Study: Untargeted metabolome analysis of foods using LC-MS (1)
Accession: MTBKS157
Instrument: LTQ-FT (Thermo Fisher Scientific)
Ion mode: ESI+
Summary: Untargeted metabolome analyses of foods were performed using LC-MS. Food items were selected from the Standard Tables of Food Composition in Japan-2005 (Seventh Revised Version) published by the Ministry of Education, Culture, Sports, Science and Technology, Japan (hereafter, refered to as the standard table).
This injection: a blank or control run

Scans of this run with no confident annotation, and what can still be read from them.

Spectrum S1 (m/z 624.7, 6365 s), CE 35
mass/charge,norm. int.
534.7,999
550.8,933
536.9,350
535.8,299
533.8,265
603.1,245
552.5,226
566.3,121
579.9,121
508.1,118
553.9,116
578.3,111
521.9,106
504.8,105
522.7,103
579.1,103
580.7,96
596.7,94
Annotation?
Reads as inorganic or metal-containing ion.

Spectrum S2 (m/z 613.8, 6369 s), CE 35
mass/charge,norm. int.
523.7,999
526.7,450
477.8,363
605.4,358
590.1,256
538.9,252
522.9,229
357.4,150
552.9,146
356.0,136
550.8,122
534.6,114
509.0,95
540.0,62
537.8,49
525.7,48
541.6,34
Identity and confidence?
Reads as inorganic or metal-containing ion.

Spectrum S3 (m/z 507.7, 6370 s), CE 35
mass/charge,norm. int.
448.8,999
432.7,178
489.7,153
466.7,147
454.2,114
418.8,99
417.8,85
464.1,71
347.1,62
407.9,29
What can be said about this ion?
Reads as inorganic or metal-containing ion.

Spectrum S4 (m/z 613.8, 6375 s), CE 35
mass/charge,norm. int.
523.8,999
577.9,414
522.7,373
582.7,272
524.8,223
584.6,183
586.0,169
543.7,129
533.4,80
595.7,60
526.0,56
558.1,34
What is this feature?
Reads as inorganic or metal-containing ion. The spectrum may be mixed.

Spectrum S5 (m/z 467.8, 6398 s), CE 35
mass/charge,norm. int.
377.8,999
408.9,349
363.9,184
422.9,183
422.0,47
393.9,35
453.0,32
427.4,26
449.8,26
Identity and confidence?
Reads as inorganic or metal-containing ion.

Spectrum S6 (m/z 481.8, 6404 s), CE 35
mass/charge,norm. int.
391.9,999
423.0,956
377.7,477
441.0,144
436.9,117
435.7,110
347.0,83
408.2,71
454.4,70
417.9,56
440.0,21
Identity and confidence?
Reads as inorganic or metal-containing ion. The spectrum may be mixed.

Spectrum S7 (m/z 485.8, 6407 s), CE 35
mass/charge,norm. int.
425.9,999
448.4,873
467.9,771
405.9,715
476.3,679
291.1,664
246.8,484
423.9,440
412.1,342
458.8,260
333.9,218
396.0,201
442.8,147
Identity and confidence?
Reads as inorganic or metal-containing ion.

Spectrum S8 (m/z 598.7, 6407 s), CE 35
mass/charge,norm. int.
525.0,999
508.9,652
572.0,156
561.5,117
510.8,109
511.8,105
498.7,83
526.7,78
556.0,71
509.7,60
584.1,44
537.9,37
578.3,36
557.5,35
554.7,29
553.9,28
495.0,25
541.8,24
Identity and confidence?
Reads as inorganic or metal-containing ion.
